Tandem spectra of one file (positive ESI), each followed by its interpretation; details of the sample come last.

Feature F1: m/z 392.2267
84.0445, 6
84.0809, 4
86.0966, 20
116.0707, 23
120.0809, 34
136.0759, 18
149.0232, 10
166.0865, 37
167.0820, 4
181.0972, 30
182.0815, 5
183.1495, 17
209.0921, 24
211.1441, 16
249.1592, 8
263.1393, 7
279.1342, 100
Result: Fragments with one fitting formula: 136.0759 C8H10NO+, 120.0809 C8H10N+, 116.0707 C5H10NO2+, 86.0966 C5H12N+, 84.0445 C4H6NO+. Commonly read as 136.0759 (tyrosine immonium), 120.0809 (phenylalanine immonium), 86.0966 (leucine or isoleucine immonium), though other structures fit. Formula: undetermined. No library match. Observed at 2.1 min.

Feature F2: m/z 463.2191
84.0445, 12 (C4H6NO+)
86.0966, 71 (C5H12N+)
102.0550, 9 (C4H8NO2+)
104.0530, 6
120.0807, 8 (C8H10N+)
133.0318, 5
150.0585, 29
157.1337, 100 (C8H17N2O+)
167.0815, 31 (C8H11N2O2+)
185.1287, 41 (C9H17N2O2+)
188.0702, 7 (C11H10NO2+)
203.1026, 26 (C8H15N2O4+)
213.0874, 35 (C9H13N2O4+)
215.0846, 12
215.1392, 6 (C10H19N2O3+)
235.1197, 4 (C11H15N4O2+)
243.0799, 8 (C18H11O+)
243.1340, 4 (C11H19N2O4+)
261.0905, 93
263.1395, 7 (C14H19N2O3+)
279.1006, 17
314.1705, 9 (C14H24N3O5+)
Result: Ion formula probably C22H31N4O7+. This ion alone may not settle the call. Estimated probability 0.52. Observed at 2.2 min.

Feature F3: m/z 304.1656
88.0396, 4 (C3H6NO2+)
120.0807, 6 (C8H10N+)
127.0866, 6 (C6H11N2O+)
130.0652, 11 (C9H8N+)
132.0808, 15 (C9H10N+)
144.0809, 24 (C10H10N+)
146.0601, 12 (C9H8NO+)
159.0919, 54 (C10H11N2+)
170.0602, 12 (C11H8NO+)
188.0708, 100 (C11H10NO2+)
205.0974, 71 (C11H13N2O2+ loss of C5H9NO)
287.1394, 38 (C16H19N2O3+ loss of NH3)
304.1661, 21 (C16H22N3O3+ precursor)
Result: Likely Val-trp, CC(C)C(N)C(=O)NC(Cc1c[nH]c2ccccc12)C(=O)O or a close isomer (C16H21N3O3, [M+H]+). Estimated probability 0.75. Observed at 2.2 min.
Ranked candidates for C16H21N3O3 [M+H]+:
Val-trp, CC(C)C(N)C(=O)NC(Cc1c[nH]c2ccccc12)C(=O)O: 0.25
tryptophylvaline, CC(C)C(NC(=O)C(N)Cc1c[nH]c2ccccc12)C(=O)O: 0.09
other: 0.66

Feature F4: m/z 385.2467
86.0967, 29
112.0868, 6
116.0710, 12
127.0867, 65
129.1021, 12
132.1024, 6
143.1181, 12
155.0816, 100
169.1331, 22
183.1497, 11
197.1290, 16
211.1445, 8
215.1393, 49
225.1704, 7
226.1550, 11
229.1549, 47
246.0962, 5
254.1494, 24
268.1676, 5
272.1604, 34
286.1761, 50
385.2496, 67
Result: Fragments with one fitting formula: 155.0816 C7H11N2O2+, 143.1181 C7H15N2O+, 132.1024 C6H14NO2+, 129.1021 C6H13N2O+, 127.0867 C6H11N2O+, 116.0710 C5H10NO2+, 112.0868 C5H10N3+, 86.0967 C5H12N+. Commonly read as 86.0967 (leucine or isoleucine immonium), though other structures fit. Formula: undetermined. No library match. Observed at 2.2 min.

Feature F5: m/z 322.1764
84.0810, 5 (C5H10N+)
86.0966, 10 (C5H12N+)
120.0809, 70 (C8H10N+)
129.1023, 18 (C6H13N2O+)
157.0973, 39 (C7H13N2O2+)
166.0864, 100 (C9H12NO2+)
175.1198, 7
177.1025, 22 (C10H13N2O+)
223.1081, 68 (C11H15N2O3+ loss of C5H9NO)
277.1549, 4 (C15H21N2O3+ loss of CH3NO)
322.1772, 24 (C16H24N3O4+ precursor)
Result: Likely Val-Gly-Phe, CC(C)C(N)C(=O)NCC(=O)NC(Cc1ccccc1)C(=O)O or a close isomer (C16H23N3O4, [M+H]+). Likely class: Polypeptides. Estimated probability 0.74. Observed at 2.2 min.
Ranked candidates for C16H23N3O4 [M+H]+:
Val-Gly-Phe, CC(C)C(N)C(=O)NCC(=O)NC(Cc1ccccc1)C(=O)O: 0.74
other: 0.26

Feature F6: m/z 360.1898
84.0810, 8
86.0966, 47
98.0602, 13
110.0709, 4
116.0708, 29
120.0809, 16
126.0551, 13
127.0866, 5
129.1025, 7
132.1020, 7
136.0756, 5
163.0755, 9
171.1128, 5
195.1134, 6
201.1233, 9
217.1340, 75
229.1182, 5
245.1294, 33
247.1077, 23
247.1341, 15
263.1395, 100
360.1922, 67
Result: Fragments with one fitting formula: 136.0756 C8H10NO+, 132.1020 C6H14NO2+, 129.1025 C6H13N2O+, 127.0866 C6H11N2O+, 126.0551 C6H8NO2+, 120.0809 C8H10N+, 116.0708 C5H10NO2+, 98.0602 C5H8NO+, 86.0966 C5H12N+, 84.0810 C5H10N+. Commonly read as 120.0809 (phenylalanine immonium), 86.0966 (leucine or isoleucine immonium), though other structures fit. Formula: undetermined. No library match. Observed at 2.2 min.

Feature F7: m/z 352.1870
86.0968, 10 (C5H12N+)
111.0919, 6 (C6H11N2+)
114.0916, 7 (C6H12NO+)
120.0809, 49 (C8H10N+)
136.0759, 25 (C8H10NO+)
140.0687, 6
141.1026, 5 (C7H13N2O+)
150.0528, 5
154.0840, 9
159.1131, 80 (C7H15N2O2+)
166.0865, 100 (C9H12NO2+)
187.1079, 74 (C8H15N2O3+)
193.0976, 10 (C10H13N2O2+)
207.1132, 20 (C11H15N2O2+)
221.0923, 4 (C11H13N2O3+)
235.1082, 10 (C12H15N2O3+)
239.1370, 37
253.1185, 88 (C12H17N2O4+ loss of C5H9NO)
285.0901, 5
311.0693, 5
329.0801, 6
352.1862, 7 (C17H26N3O5+ precursor)
Result: [M+H]+ of C17H25N3O5; a weak lead is Val-Ser-Phe, CC(C)C(N)C(=O)NC(CO)C(=O)NC(Cc1ccccc1)C(=O)O or something close to it. Estimated probability 0.64. Observed at 2.2 min.
Ranked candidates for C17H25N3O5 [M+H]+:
Val-Ser-Phe, CC(C)C(N)C(=O)NC(CO)C(=O)NC(Cc1ccccc1)C(=O)O: 0.64
Ser-Val-Phe, CC(C)C(NC(=O)C(N)CO)C(=O)NC(Cc1ccccc1)C(=O)O: 0.03
other: 0.33

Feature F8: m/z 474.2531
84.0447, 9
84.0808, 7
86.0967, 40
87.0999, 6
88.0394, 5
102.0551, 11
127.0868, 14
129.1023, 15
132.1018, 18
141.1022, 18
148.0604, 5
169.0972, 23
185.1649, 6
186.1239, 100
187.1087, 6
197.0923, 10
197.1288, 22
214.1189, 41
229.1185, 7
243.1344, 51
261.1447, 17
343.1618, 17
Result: Fragments with one fitting formula: 169.0972 C8H13N2O2+, 141.1022 C7H13N2O+, 132.1018 C6H14NO2+, 129.1023 C6H13N2O+, 127.0868 C6H11N2O+, 102.0551 C4H8NO2+, 88.0394 C3H6NO2+, 86.0967 C5H12N+, 84.0808 C5H10N+, 84.0447 C4H6NO+. Commonly read as 86.0967 (leucine or isoleucine immonium), though other structures fit. Formula: undetermined. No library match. Observed at 2.2 min.

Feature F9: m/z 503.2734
84.0446, 10 (C4H6NO+)
86.0966, 100 (C5H12N+)
102.0551, 10 (C4H8NO2+)
110.0714, 5 (C5H8N3+)
129.1025, 5 (C6H13N2O+)
132.1020, 23 (C6H14NO2+)
144.0654, 7 (C6H10NO3+)
162.0759, 20 (C6H12NO4+)
195.0785, 6
197.1279, 19 (C10H17N2O2+)
201.1237, 5 (C9H17N2O3+)
215.1394, 43 (C10H19N2O3+)
243.1342, 83 (C11H19N2O4+)
245.1125, 6 (C10H17N2O5+)
259.0928, 7 (C10H15N2O6+)
261.1453, 27 (C11H21N2O5+)
275.1595, 5 (C12H23N2O5+)
372.1774, 10 (C16H26N3O7+)
Result: [M+H]+ of C22H38N4O9; a weak lead is CC(C)CC(N)C(=O)NC(CCC(=O)O)C(=O)NC(CCC(=O)O)C(=O)NC(CC(C)C)C(=O)O or something close to it. Likely class: Polypeptides. Estimated probability 0.52. Observed at 2.2 min.
Ranked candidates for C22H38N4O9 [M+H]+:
CC(C)CC(N)C(=O)NC(CCC(=O)O)C(=O)NC(CCC(=O)O)C(=O)NC(CC(C)C)C(=O)O: 0.34
other: 0.66

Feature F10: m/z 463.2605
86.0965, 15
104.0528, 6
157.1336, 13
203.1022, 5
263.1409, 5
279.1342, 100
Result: Fragments with one fitting formula: 157.1336 C8H17N2O+, 86.0965 C5H12N+. Commonly read as 86.0965 (leucine or isoleucine immonium), though other structures fit. Formula: undetermined. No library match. Observed at 2.2 min.

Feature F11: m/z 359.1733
84.0810, 16 (C5H10N+)
86.0966, 100 (C5H12N+)
104.0528, 8
127.0867, 80 (C6H11N2O+)
129.1023, 39 (C6H13N2O+)
132.1020, 7 (C6H14NO2+)
141.1024, 6 (C7H13N2O+)
155.0816, 40 (C7H11N2O2+)
159.0917, 7 (C10H11N2+)
166.0857, 7 (C9H12NO2+)
183.1123, 10 (C9H15N2O2+)
188.0705, 13 (C11H10NO2+)
189.1235, 6 (C8H17N2O3+)
200.1395, 18 (C9H18N3O2+)
211.1083, 9 (C10H15N2O3+)
212.0902, 10 (C8H12N4O3+•)
228.1347, 30 (C10H18N3O3+)
229.1183, 10 (C10H17N2O4+)
246.1451, 18
296.1978, 8
302.1494, 13 (C16H20N3O3+ loss of C2H3NO)
359.1716, 13 (C18H23N4O4+ precursor)
Result: Likely NCC(=O)N1CCCC1C(=O)NC(Cc1c[nH]c2ccccc12)C(=O)O or a close isomer (C18H22N4O4, [M+H]+). Likely class: Carboxylic acids and derivatives. Estimated probability 0.73. Observed at 2.2 min.
Ranked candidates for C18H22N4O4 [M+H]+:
NCC(=O)N1CCCC1C(=O)NC(Cc1c[nH]c2ccccc12)C(=O)O: 0.73
other: 0.27

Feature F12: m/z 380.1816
120.0809, 23 (C8H10N+)
127.0866, 10 (C6H11N2O+)
142.0864, 13 (C7H12NO2+)
166.0864, 16 (C9H12NO2+)
169.0974, 6 (C8H13N2O2+)
187.1078, 100 (C8H15N2O3+)
215.1029, 14 (C9H15N2O4+)
Result: Likely Asp-Val-Phe, CC(C)C(NC(=O)C(N)CC(=O)O)C(=O)NC(Cc1ccccc1)C(=O)O or a close isomer (C18H25N3O6, [M+H]+). Estimated probability 0.72. Observed at 2.3 min.
Ranked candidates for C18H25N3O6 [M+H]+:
Asp-Val-Phe, CC(C)C(NC(=O)C(N)CC(=O)O)C(=O)NC(Cc1ccccc1)C(=O)O: 0.72
other: 0.28

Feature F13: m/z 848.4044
86.0968, 9 (C5H12N+)
136.0758, 7 (C8H10NO+)
171.1136, 7 (C8H15N2O2+)
181.0984, 5
209.0924, 4 (C10H13N2O3+)
245.1136, 100 (C10H17N2O5+)
247.1084, 9 (C13H15N2O3+)
265.1183, 22 (C13H17N2O4+)
283.8345, 4
293.1147, 9
356.1428, 6
443.2151, 29 (C19H31N4O8+)
562.5961, 5
766.3453, 4
Result: Ion C39H58N7O14+, likely [M+H]+ of C39H57N7O14; structure open. Estimated probability 0.78. Observed at 2.3 min.
Ranked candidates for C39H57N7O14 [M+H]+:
CCC(C)C(NC(=O)C(Cc1ccc(O)cc1)NC(=O)C(N)CCC(=O)O)C(=O)N1CCCC1C(=O)NC(C(=O)N1CCCC1C(=O)NC(CCC(=O)O)C(=O)O)C(C)O (in silico): 0.08
CC(C)CC(NC(=O)C(Cc1ccc(O)cc1)NC(=O)C(N)CCC(=O)O)C(=O)N1CCCC1C(=O)NC(C(=O)N1CCCC1C(=O)NC(CCC(=O)O)C(=O)O)C(C)O (in silico): 0.07
other: 0.85

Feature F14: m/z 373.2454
86.0966, 100 (C5H12N+)
131.1180, 17 (C6H15N2O+)
132.1020, 9 (C6H14NO2+)
141.1025, 6 (C7H13N2O+)
169.0975, 6 (C8H13N2O2+)
196.1446, 5 (C10H18N3O+)
197.1286, 11 (C10H17N2O2+)
208.0970, 5
225.1236, 11 (C11H17N2O3+)
242.1502, 44 (C11H20N3O3+)
243.1342, 10 (C11H19N2O4+)
260.1607, 7 (C11H22N3O4+)
302.1502, 9
Result: [M+H]+ of C17H32N4O5; a weak lead is Gln-Leu-Ile, CCC(C)C(NC(=O)C(CC(C)C)NC(=O)C(N)CCC(N)=O)C(=O)O or something close to it. Estimated probability 0.51. Observed at 2.3 min.

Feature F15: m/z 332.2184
86.0966, 100 (C5H12N+)
87.0554, 5 (C3H7N2O+)
128.1072, 5 (C7H14NO+)
132.1019, 16 (C6H14NO2+)
149.0598, 13 (C9H9O2+)
173.1286, 97 (C8H17N2O2+)
201.1234, 35 (C9H17N2O3+)
219.1341, 33 (C9H19N2O4+)
Result: [M+H]+ of C15H29N3O5; a weak lead is Leu-Ser-Ile, CCC(C)C(NC(=O)C(CO)NC(=O)C(N)CC(C)C)C(=O)O or something close to it. Estimated probability 0.51. Observed at 2.4 min.
Ranked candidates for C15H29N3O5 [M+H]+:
Ile-Ser-Ile, CCC(C)C(N)C(=O)NC(CO)C(=O)NC(C(=O)O)C(C)CC: 0.11
Leu-Ser-Leu, CC(C)CC(N)C(=O)NC(CO)C(=O)NC(CC(C)C)C(=O)O: 0.06
Ile-Ser-Leu, CCC(C)C(N)C(=O)NC(CO)C(=O)NC(CC(C)C)C(=O)O: 0.04
Leu-Ser-Ile, CCC(C)C(NC(=O)C(CO)NC(=O)C(N)CC(C)C)C(=O)O: 0.04
other: 0.75

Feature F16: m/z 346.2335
86.0966, 100 (C5H12N+)
132.1021, 12 (C6H14NO2+)
142.1228, 22 (C8H16NO+)
152.1072, 5 (C9H14NO+)
169.1334, 4 (C9H17N2O+)
187.1443, 70 (C9H19N2O2+)
197.1284, 6 (C10H17N2O2+)
215.1394, 50 (C10H19N2O3+)
233.1499, 34 (C10H21N2O4+)
Result: [M+H]+ of C16H31N3O5; a weak lead is Thr-Leu-Ile, CCC(C)C(NC(=O)C(CC(C)C)NC(=O)C(N)C(C)O)C(=O)O or something close to it. Likely class: Polypeptides. Estimated probability 0.52. Observed at 2.4 min.
Ranked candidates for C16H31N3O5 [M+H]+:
Thr-Ile-Ile, CCC(C)C(NC(=O)C(NC(=O)C(N)C(C)O)C(C)CC)C(=O)O: 0.13
Thr-Ile-Leu, CCC(C)C(NC(=O)C(N)C(C)O)C(=O)NC(CC(C)C)C(=O)O: 0.07
Thr-Leu-Ile, CCC(C)C(NC(=O)C(CC(C)C)NC(=O)C(N)C(C)O)C(=O)O: 0.05
other: 0.75

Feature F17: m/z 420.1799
84.0447, 7 (C4H6NO+)
86.0966, 100 (C5H12N+)
102.0551, 5 (C4H8NO2+)
104.0528, 5 (C4H10NS+)
116.0706, 10 (C5H10NO2+)
120.0809, 8 (C8H10N+)
130.0500, 6 (C5H8NO3+)
136.0762, 23 (C8H10NO+)
148.0606, 19 (C5H10NO4+)
180.2050, 5
227.1213, 7 (C11H19N2OS+)
255.1167, 10 (C12H19N2O2S+)
279.1355, 6
402.1644, 6
Result: Ion C17H30N3O7S+, likely [M+H]+ of C17H29N3O7S; structure open. Estimated probability 0.80. Observed at 2.4 min.
Ranked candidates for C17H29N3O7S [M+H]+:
CSCCC(NC=O)C(=O)NC(CC(C)C)C(=O)NC(CCC(=O)O)C(=O)O: 0.49
other: 0.51

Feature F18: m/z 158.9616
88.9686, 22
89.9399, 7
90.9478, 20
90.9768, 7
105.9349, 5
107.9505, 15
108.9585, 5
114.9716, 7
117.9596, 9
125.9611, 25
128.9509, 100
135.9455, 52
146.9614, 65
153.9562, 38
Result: Likely inorganic or metal-containing ion. Estimated probability 0.80. Observed at 2.4 min.

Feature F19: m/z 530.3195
86.0966, 69 (C5H12N+)
129.1021, 5 (C6H13N2O+)
132.1022, 4 (C6H14NO2+)
142.1226, 5 (C8H16NO+)
157.0975, 20 (C7H13N2O2+)
173.1281, 4 (C8H17N2O2+)
185.0922, 42 (C8H13N2O3+)
185.1283, 8 (C9H17N2O2+)
185.1651, 9 (C10H21N2O+)
187.1447, 6 (C9H19N2O2+)
199.1802, 8 (C11H23N2O+)
201.1239, 18 (C9H17N2O3+)
203.1027, 5 (C8H15N2O4+)
215.1394, 5 (C10H19N2O3+)
217.1192, 16 (C9H17N2O4+)
219.1346, 24 (C9H19N2O4+)
227.1755, 8 (C12H23N2O2+)
229.1185, 12 (C10H17N2O4+)
298.1768, 6 (C14H24N3O4+)
316.1870, 100 (C14H26N3O5+)
342.2045, 5
512.3049, 4
Result: [M+H]+ of C24H43N5O8; a weak lead is CCC(C)C(N)C(=O)NC(C(=O)N1CCCC1C(=O)NC(CO)C(=O)NC(CC(C)C)C(=O)O)C(C)O or something close to it. Likely class: Polypeptides. Estimated probability 0.51. Observed at 2.4 min.

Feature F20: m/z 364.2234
86.0967, 6 (C5H12N+)
120.0808, 13 (C8H10N+)
166.0866, 11 (C9H12NO2+)
171.1494, 100 (C9H19N2O+)
199.1443, 34 (C10H19N2O2+)
251.1370, 11
265.1546, 7 (C14H21N2O3+ loss of C5H9NO)
364.2221, 21 (C19H30N3O4+ precursor)
Result: Likely Val-Val-Phe, CC(C)C(N)C(=O)NC(C(=O)NC(Cc1ccccc1)C(=O)O)C(C)C or a close isomer (C19H29N3O4, [M+H]+). Likely class: Polypeptides. Estimated probability 0.74. Observed at 2.4 min.
Ranked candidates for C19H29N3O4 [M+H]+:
Val-Val-Phe, CC(C)C(N)C(=O)NC(C(=O)NC(Cc1ccccc1)C(=O)O)C(C)C: 0.74
other: 0.26

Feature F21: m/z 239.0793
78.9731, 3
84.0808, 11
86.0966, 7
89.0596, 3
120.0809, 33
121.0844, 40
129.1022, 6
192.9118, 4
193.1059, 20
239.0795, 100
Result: The ion is C12H12N2NaO2+. This ion alone may not settle the call. Observed at 2.5 min.

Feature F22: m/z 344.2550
86.0966, 100 (C5H12N+)
185.1650, 89 (C10H21N2O+)
213.1599, 34 (C11H21N2O2+)
231.1709, 6 (C11H23N2O3+)
Result: [M+H]+ of C17H33N3O4; a weak lead is Val-Leu-Ile, CCC(C)C(NC(=O)C(CC(C)C)NC(=O)C(N)C(C)C)C(=O)O or something close to it. Likely class: Polypeptides. Estimated probability 0.51. Observed at 2.5 min.

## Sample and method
Species: Bacillus subtilis
MS platform: Q Exactive
Preparation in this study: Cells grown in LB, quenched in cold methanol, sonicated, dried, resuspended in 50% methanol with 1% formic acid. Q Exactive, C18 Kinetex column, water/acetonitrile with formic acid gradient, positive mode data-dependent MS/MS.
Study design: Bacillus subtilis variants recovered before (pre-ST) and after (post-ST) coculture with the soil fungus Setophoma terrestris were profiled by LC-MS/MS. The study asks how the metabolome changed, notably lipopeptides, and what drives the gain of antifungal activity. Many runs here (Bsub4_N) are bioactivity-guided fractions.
Title: Bacillus-Fungus interaction IV
Keywords: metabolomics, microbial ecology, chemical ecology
